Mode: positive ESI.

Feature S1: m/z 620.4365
133.0856|100% (C6H13O3+),
277.2156|83% (C18H29O2+),
233.1893|43% (C16H25O+),
165.0905|31% (C10H13O2+),
177.1115|28% (C8H17O4+),
121.0645|22% (C8H9O+),
147.0800|14% (C10H11O+),
209.1165|13% (C12H17O3+),
321.2415|10% (C20H33O3+),
131.0699|8% (C6H11O3+)
ID: Tentatively CCCCCCCCc1ccc(OCCOCCOCCOCCOCCOCCOCCOCCOCCO)cc1 or a related isomer (C32H58O10, [M+NH4]+). It comes off at 13.3 min.
Chance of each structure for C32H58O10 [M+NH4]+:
- Igepal CA, CC(C)(C)CC(C)(C)c1ccc(OCCOCCOCCOCCOCCOCCOCCOCCOCCO)cc1, p=30%
- CCCCCCCCc1ccc(OCCOCCOCCOCCOCCOCCOCCOCCOCCO)cc1, p=14%
- none of these, p=56%

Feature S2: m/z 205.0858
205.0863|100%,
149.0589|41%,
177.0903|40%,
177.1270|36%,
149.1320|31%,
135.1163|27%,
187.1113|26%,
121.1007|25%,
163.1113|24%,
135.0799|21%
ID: Tentative composition C12H13O3+. It comes off at 13.2 min.

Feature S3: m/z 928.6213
133.0856|100% (C6H13O3+),
277.2156|77% (C18H29O2+),
233.1892|67% (C16H25O+),
147.0801|22% (C10H11O+),
121.0645|20% (C8H9O+),
177.1115|19% (C8H17O4+),
165.0905|17% (C10H13O2+),
131.0699|13% (C6H11O3+),
149.0957|9% (C10H13O+),
175.0961|8% (C8H15O4+)
ID: Tentatively CCCCCCCCc1ccc(OCCOCCOCCOCCOCCOCCOCCOCCOCCOCCOCCOCCOCCOCCOCCOCCO)cc1 or a related isomer (C46H86O17, [M+NH4]+). It comes off at 12.2 min.
Chance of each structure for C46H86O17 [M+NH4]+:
- CC(C)(C)CC(C)(C)c1ccc(OCCOCCOCCOCCOCCOCCOCCOCCOCCOCCOCCOCCOCCOCCOCCOCCO)cc1, p=27%
- CCCCCCCCc1ccc(OCCOCCOCCOCCOCCOCCOCCOCCOCCOCCOCCOCCOCCOCCOCCOCCO)cc1, p=13%
- none of these, p=60%

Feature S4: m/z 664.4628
133.0857|100% (C6H13O3+),
277.2158|82% (C18H29O2+),
233.1895|49% (C16H25O+),
177.1117|28% (C8H17O4+),
165.0907|26% (C10H13O2+),
121.0646|20% (C8H9O+),
147.0802|15% (C10H11O+),
209.1167|10% (C12H17O3+),
131.0701|9% (C6H11O3+),
321.2418|8% (C20H33O3+)
ID: Tentatively Oxtoxynol-10, CC(C)(C)CC(C)(C)c1ccc(OCCOCCOCCOCCOCCOCCOCCOCCOCCOCCO)cc1 or a related isomer (C34H62O11, [M+NH4]+). It comes off at 13.1 min.
Chance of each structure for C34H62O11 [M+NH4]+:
- Oxtoxynol-10, CC(C)(C)CC(C)(C)c1ccc(OCCOCCOCCOCCOCCOCCOCCOCCOCCOCCO)cc1, p=32%
- CCCCCCCCc1ccc(OCCOCCOCCOCCOCCOCCOCCOCCOCCOCCO)cc1, p=9%
- CCCCCC(C)(C)c1ccc(OCCOCCOCCOCCOCCOCCOCCOCCOCCOCCO)cc1, p=3%
- none of these, p=56%

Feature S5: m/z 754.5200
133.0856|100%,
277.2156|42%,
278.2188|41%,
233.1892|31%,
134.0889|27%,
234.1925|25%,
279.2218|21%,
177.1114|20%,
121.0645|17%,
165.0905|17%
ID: Tentative composition C38H74NO13+. The selected precursor is its M+2 isotope peak. It comes off at 12.9 min.

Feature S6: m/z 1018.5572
201.1114|100% (C10H17O4+),
183.1010|43% (C10H15O3+),
129.0543|42% (C6H9O3+),
111.0439|39% (C6H7O2+),
401.2161|24% (C20H33O8+),
255.1583|21% (C14H23O4+),
329.1587|13% (C16H25O7+),
101.0596|10% (C5H9O2+),
311.1482|7% (C16H23O6+),
147.0647|7% (C6H11O4+)
ID: Likely formula C50H80O20 ([M+NH4]+, ion C50H84NO20+). It comes off at 12.7 min.
Chance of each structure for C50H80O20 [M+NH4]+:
- O=C1CCCCC(=O)OCCCCOC(=O)CCCCC(=O)OCCCCOC(=O)CCCCC(=O)OCCCCOC(=O)CCCCC(=O)OCCCCOC(=O)CCCCC(=O)OCCCCO1, p=20%
- none of these, p=80%

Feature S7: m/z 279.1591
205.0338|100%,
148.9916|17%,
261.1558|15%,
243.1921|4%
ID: Composition C16H23O4+; not identified further. A better scan would help confirm this. Much of the strong signal is not assigned to this ion. It comes off at 13.1 min.

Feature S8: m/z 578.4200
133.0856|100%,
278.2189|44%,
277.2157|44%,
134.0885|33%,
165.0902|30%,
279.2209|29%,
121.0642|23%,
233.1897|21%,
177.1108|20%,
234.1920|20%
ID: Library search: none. No formula scored well. It comes off at 13.8 min.

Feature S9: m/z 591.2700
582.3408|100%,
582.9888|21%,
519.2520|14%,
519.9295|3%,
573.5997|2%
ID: Tentative composition C36H40NaO6+. This ion alone may not settle the call. Much of the strong signal is not assigned to this ion. It comes off at 13.9 min.

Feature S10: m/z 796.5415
133.0855|100% (C6H13O3+),
277.2155|81% (C18H29O2+),
233.1891|56% (C16H25O+),
177.1115|24% (C8H17O4+),
165.0904|20% (C10H13O2+),
121.0644|20% (C8H9O+),
147.0800|18% (C10H11O+),
131.0698|12% (C6H11O3+),
259.2050|9% (C18H27O+),
175.0959|7% (C8H15O4+)
ID: Tentatively Triton X-100.13, CC(C)(C)CC(C)(C)c1ccc(OCCOCCOCCOCCOCCOCCOCCOCCOCCOCCOCCOCCOCCO)cc1 or a related isomer (C40H74O14, [M+NH4]+). It comes off at 12.6 min.
Chance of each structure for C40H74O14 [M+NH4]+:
- Triton X-100.13, CC(C)(C)CC(C)(C)c1ccc(OCCOCCOCCOCCOCCOCCOCCOCCOCCOCCOCCOCCOCCO)cc1, p=36%
- CCCCCCCCc1ccc(OCCOCCOCCOCCOCCOCCOCCOCCOCCOCCOCCOCCOCCO)cc1, p=13%
- none of these, p=51%

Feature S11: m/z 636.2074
619.1796|100% (C33H31O12+),
193.0490|66% (C10H9O4+),
149.0230|60% (C8H5O3+),
385.0910|16% (C20H17O8+),
533.1067|15% (C28H21O11+),
359.0750|11% (C18H15O8+),
341.0648|10% (C18H13O7+),
199.0747|9% (C13H11O2+),
217.0851|7% (C13H13O3+),
261.1113|6% (C15H17O4+)
ID: Likely formula C33H30O12 ([M+NH4]+, ion C33H34NO12+). It comes off at 11.5 min.

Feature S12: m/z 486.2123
469.1846|100% (C26H29O8+),
383.1119|93% (C21H19O7+),
149.0229|35% (C8H5O3+),
235.0959|34% (C13H15O4+),
217.0853|16% (C13H13O3+),
303.1583|6% (C18H23O4+),
199.0746|6% (C13H11O2+),
401.1249|3%
ID: Likely formula C26H28O8 ([M+NH4]+, ion C26H32NO8+). It comes off at 12.1 min.
Chance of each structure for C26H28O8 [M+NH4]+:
- CC1(C)COC(=O)c2ccc(cc2)C(=O)OCC(C)(C)COC(=O)c2ccc(cc2)C(=O)OC1, p=18%
- CC1(C)COC(=O)c2cccc(c2)C(=O)OCC(C)(C)COC(=O)c2cccc(c2)C(=O)OC1, p=18%
- CC1(C)COC(=O)c2ccccc2C(=O)OCC(C)(C)COC(=O)c2ccccc2C(=O)OC1, p=17%
- O=C1OCCCCCOC(=O)c2ccc(cc2)C(=O)OCCCCCOC(=O)c2ccc1cc2, p=4%
- none of these, p=43%

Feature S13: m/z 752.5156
133.0856|100% (C6H13O3+),
277.2156|79% (C18H29O2+),
233.1893|51% (C16H25O+),
177.1116|25% (C8H17O4+),
165.0905|21% (C10H13O2+),
121.0645|18% (C8H9O+),
147.0800|17% (C10H11O+),
131.0700|10% (C6H11O3+),
259.2051|8% (C18H27O+),
209.1166|8% (C12H17O3+)
ID: Tentatively CC(C)(C)CC(C)(C)c1ccc(OCCOCCOCCOCCOCCOCCOCCOCCOCCOCCOCCOCCO)cc1 or a related isomer (C38H70O13, [M+NH4]+). It comes off at 12.8 min.
Chance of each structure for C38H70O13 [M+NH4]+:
- CC(C)(C)CC(C)(C)c1ccc(OCCOCCOCCOCCOCCOCCOCCOCCOCCOCCOCCOCCO)cc1, p=32%
- CCCCCCCCc1ccc(OCCOCCOCCOCCOCCOCCOCCOCCOCCOCCOCCOCCO)cc1, p=17%
- none of these, p=51%

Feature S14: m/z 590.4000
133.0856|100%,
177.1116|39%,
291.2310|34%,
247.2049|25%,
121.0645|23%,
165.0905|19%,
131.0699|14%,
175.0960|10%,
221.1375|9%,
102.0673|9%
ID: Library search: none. Tentative formulas, best first: C29H56N3O9+ (90% of fragment height). It comes off at 13.9 min.

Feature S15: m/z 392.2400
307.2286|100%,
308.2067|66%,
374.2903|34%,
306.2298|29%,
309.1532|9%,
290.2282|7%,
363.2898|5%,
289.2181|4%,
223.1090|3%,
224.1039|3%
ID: Tentative composition C22H34NO5+. A better scan would help confirm this. It comes off at 13.3 min.

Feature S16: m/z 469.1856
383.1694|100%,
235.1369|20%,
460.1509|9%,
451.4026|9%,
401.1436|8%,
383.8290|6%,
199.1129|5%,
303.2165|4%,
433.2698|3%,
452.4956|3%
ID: Tentative composition C26H29O8+. A better scan would help confirm this. It comes off at 13.4 min.

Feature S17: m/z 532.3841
133.0857|100%,
277.2159|81% (C18H29O2+),
165.0907|46% (C10H13O2+),
233.1895|40% (C16H25O+),
403.2318|32% (C20H35O8+),
121.0646|31% (C8H9O+),
177.1117|30%,
209.1167|24% (C12H17O3+),
515.3569|14% (C28H51O8+),
147.0802|12% (C10H11O+)
ID: Tentatively CC(C)(C)CC(C)(C)c1ccc(OCCOCCOCCOCCOCCOCCOCCO)cc1 or a related isomer (C28H50O8, [M+NH4]+). It comes off at 13.7 min.
Chance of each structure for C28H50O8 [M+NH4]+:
- CC(C)(C)CC(C)(C)c1ccc(OCCOCCOCCOCCOCCOCCOCCO)cc1, p=43%
- none of these, p=57%

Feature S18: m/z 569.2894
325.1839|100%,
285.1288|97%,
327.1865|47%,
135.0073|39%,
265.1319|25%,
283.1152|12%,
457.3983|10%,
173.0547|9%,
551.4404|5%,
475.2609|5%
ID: Tentative composition C36H41O6+. A better scan would help confirm this. Much of the strong signal is not assigned to this ion. It comes off at 12.7 min.

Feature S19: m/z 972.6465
133.0855|100% (C6H13O3+),
277.2153|69% (C18H29O2+),
233.1890|65% (C16H25O+),
121.0644|21% (C8H9O+),
147.0800|21% (C10H11O+),
177.1114|20% (C8H17O4+),
165.0904|18% (C10H13O2+),
131.0697|12% (C6H11O3+),
149.0956|10% (C10H13O+),
175.0961|7% (C8H15O4+)
ID: Likely formula C48H90O18 ([M+NH4]+, ion C48H94NO18+). It comes off at 12.2 min.
Chance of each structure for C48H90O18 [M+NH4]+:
- CC(C)(C)CC(C)(C)c1ccc(OCCOCCOCCOCCOCCOCCOCCOCCOCCOCCOCCOCCOCCOCCOCCOCCOCCO)cc1, p=20%
- CCCCCCCCc1ccc(OCCOCCOCCOCCOCCOCCOCCOCCOCCOCCOCCOCCOCCOCCOCCOCCOCCO)cc1, p=18%
- none of these, p=62%

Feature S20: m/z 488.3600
133.0857|100%,
359.2059|83% (C18H31O7+),
277.2159|75%,
165.0907|69% (C10H13O2+),
121.0647|44% (C8H9O+),
233.1896|36% (C16H25O+),
209.1168|31% (C12H17O3+),
177.1118|29%,
471.3310|17% (C26H47O7+),
147.0802|12% (C10H11O+)
ID: Tentatively CC(C)(C)CC(C)(C)c1ccc(OCCOCCOCCOCCOCCOCCO)cc1 or a related isomer (C26H46O7, [M+NH4]+). It comes off at 14.0 min.
Chance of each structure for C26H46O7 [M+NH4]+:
- CC(C)(C)CC(C)(C)c1ccc(OCCOCCOCCOCCOCCOCCO)cc1, p=42%
- none of these, p=58%

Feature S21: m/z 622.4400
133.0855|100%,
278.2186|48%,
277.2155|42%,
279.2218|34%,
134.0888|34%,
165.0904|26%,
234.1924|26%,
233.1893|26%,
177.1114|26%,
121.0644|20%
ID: Tentative composition C32H62NO10+. The selected precursor is its M+2 isotope peak. It comes off at 13.4 min.

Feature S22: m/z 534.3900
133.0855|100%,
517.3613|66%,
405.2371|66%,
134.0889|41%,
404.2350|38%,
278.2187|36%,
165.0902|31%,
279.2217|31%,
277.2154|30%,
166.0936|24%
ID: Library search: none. Tentative formulas, best first: C30H52N3O5+ (71% of fragment height). If C30H52N3O5+: assigned ions: 517.3613 C30H49N2O5+, 405.2371 C22H33N2O5+, 277.2154 C18H29O2+, 165.0902 C10H13O2+. Neutral losses: NH3 to 517.3613. It comes off at 13.9 min.

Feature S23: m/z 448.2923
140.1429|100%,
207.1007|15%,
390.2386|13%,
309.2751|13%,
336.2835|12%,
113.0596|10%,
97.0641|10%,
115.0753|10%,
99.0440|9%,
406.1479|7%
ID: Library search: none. No formula scored well. Small ions: 140.1429 C9H18N+. It comes off at 12.9 min.

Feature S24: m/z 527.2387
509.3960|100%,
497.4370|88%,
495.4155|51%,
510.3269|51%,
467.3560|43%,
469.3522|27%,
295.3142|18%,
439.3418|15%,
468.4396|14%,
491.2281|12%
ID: Tentative composition C28H35N2O8+. This ion alone may not settle the call. Much of the strong signal is not assigned to this ion. It comes off at 12.2 min.

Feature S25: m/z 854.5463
103.0388|100% (C4H7O3+),
277.2157|25% (C18H29O2+),
233.1893|22% (C16H25O+),
147.0648|10% (C6H11O4+),
121.0645|8% (C8H9O+),
133.0856|7% (C6H13O3+),
147.0801|7% (C10H11O+),
165.0905|7% (C10H13O2+),
235.1169|3%,
149.0957|3%
ID: Tentatively CCCCCCCCc1ccc(OCCOCCOCCOCCOCCOCCOCCOCCOCCOCCOCCOCCOCCOCC(=O)O)cc1 or a related isomer (C42H76O16, [M+NH4]+). It comes off at 14.1 min.
Chance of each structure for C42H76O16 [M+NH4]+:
- CCCCCCCCc1ccc(OCCOCCOCCOCCOCCOCCOCCOCCOCCOCCOCCOCCOCCOCC(=O)O)cc1, p=30%
- CC(C)(C)CC(C)(C)c1ccc(OCCOCCOCCOCCOCCOCCOCCOCCOCCOCCOCCOCCOCCOCC(=O)O)cc1 (in silico), p=12%
- none of these, p=58%

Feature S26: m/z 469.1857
383.1118|100% (C21H19O7+),
149.0230|98% (C8H5O3+),
469.1846|69% (C26H29O8+ (precursor)),
217.0852|51% (C13H13O3+),
235.0959|29% (C13H15O4+),
199.0747|8% (C13H11O2+),
303.1584|6% (C18H23O4+),
253.1063|4% (C13H17O5+),
167.0334|4%,
401.1216|3%
ID: Tentative composition C26H29O8+. It comes off at 12.1 min.

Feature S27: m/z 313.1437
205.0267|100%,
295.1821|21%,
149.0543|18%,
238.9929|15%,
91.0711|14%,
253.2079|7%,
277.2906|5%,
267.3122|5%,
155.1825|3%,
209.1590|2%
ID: Composition C19H21O4+; not identified further. A better scan would help confirm this. Much of the strong signal is not assigned to this ion. It comes off at 12.8 min.

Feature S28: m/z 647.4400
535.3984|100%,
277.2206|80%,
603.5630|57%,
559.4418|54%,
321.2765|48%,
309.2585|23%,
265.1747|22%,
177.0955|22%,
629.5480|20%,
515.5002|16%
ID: Composition C34H63O11+; not identified further. A better scan would help confirm this. Much of the strong signal is not assigned to this ion. It comes off at 13.4 min.

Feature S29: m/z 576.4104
133.0857|100% (C6H13O3+),
277.2158|83% (C18H29O2+),
233.1894|39% (C16H25O+),
165.0907|38% (C10H13O2+),
177.1117|30% (C8H17O4+),
121.0646|24% (C8H9O+),
209.1167|16% (C12H17O3+),
447.2580|13% (C22H39O9+),
147.0801|12% (C10H11O+),
321.2418|11%
ID: Tentatively Anapoe-X-114, CC(C)(C)CC(C)(C)c1ccc(OCCOCCOCCOCCOCCOCCOCCOCCO)cc1 or a related isomer (C30H54O9, [M+NH4]+). Likely class: Benzene and substituted derivatives. It comes off at 13.6 min.
Chance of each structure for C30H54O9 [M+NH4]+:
- Anapoe-X-114, CC(C)(C)CC(C)(C)c1ccc(OCCOCCOCCOCCOCCOCCOCCOCCO)cc1, p=36%
- none of these, p=64%

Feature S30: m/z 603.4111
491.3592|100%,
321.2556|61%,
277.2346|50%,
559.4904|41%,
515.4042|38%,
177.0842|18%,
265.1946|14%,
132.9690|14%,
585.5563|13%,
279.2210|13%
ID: Tentative composition C32H59O10+. A better scan would help confirm this. Much of the strong signal is not assigned to this ion. It comes off at 13.6 min.

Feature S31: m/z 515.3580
403.2698|100% (C21H39O7+),
321.2665|29%,
277.2201|15%,
471.4249|6%,
133.0298|6%,
177.0997|5%,
427.3505|5%,
315.1845|5%,
279.1897|5%,
209.1056|4%
ID: [M+H]+ of C28H50O8; best candidate, uncertain: CC(C)(C)CC(C)(C)c1ccc(OCCOCCOCCOCCOCCOCCOCCO)cc1. A better scan would help confirm this. It comes off at 14.1 min.
Chance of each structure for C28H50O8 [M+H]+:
- CC(C)(C)CC(C)(C)c1ccc(OCCOCCOCCOCCOCCOCCOCCO)cc1, p=61%
- CCCCCCCCc1ccc(OCCOCCOCCOCCOCCOCCOCCO)cc1, p=3%
- none of these, p=36%

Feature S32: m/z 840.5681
133.0857|100% (C6H13O3+),
277.2157|76% (C18H29O2+),
233.1893|57% (C16H25O+),
177.1117|23% (C8H17O4+),
121.0646|19% (C8H9O+),
165.0906|19% (C10H13O2+),
147.0801|17% (C10H11O+),
131.0700|12% (C6H11O3+),
259.2051|9% (C18H27O+),
149.0957|8% (C10H13O+)
ID: Tentatively Triton X-100.14, CC(C)(C)CC(C)(C)c1ccc(OCCOCCOCCOCCOCCOCCOCCOCCOCCOCCOCCOCCOCCOCCO)cc1 or a related isomer (C42H78O15, [M+NH4]+). It comes off at 12.5 min.
Chance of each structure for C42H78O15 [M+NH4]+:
- Triton X-100.14, CC(C)(C)CC(C)(C)c1ccc(OCCOCCOCCOCCOCCOCCOCCOCCOCCOCCOCCOCCOCCOCCO)cc1, p=35%
- CCCCCCCCc1ccc(OCCOCCOCCOCCOCCOCCOCCOCCOCCOCCOCCOCCOCCOCCO)cc1, p=15%
- none of these, p=50%

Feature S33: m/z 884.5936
133.0856|100% (C6H13O3+),
277.2156|77% (C18H29O2+),
233.1893|63% (C16H25O+),
177.1116|22% (C8H17O4+),
147.0800|20% (C10H11O+),
121.0645|19% (C8H9O+),
165.0905|17% (C10H13O2+),
131.0700|12% (C6H11O3+),
259.2050|8% (C18H27O+),
149.0956|8% (C10H13O+)
ID: Likely formula C44H82O16 ([M+NH4]+, ion C44H86NO16+). It comes off at 12.3 min.
Chance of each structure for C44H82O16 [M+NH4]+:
- CC(C)(C)CC(C)(C)c1ccc(OCCOCCOCCOCCOCCOCCOCCOCCOCCOCCOCCOCCOCCOCCOCCO)cc1, p=31%
- CCCCCCCCc1ccc(OCCOCCOCCOCCOCCOCCOCCOCCOCCOCCOCCOCCOCCOCCOCCO)cc1, p=12%
- none of these, p=57%

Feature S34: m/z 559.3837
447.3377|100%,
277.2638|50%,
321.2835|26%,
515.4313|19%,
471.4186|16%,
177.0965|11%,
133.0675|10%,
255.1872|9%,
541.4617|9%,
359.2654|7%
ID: Composition C30H55O9+; not identified further. A better scan would help confirm this. Much of the strong signal is not assigned to this ion. It comes off at 13.8 min.

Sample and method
Source: Homo sapiens
Instrument: LTQ Orbitrap Velos
Preparation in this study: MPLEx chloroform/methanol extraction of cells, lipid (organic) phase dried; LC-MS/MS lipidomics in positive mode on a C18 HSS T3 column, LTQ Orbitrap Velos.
Material: primary lung fibroblasts
Treatment: icMERS-CoV infection
Time: 0 h
Method: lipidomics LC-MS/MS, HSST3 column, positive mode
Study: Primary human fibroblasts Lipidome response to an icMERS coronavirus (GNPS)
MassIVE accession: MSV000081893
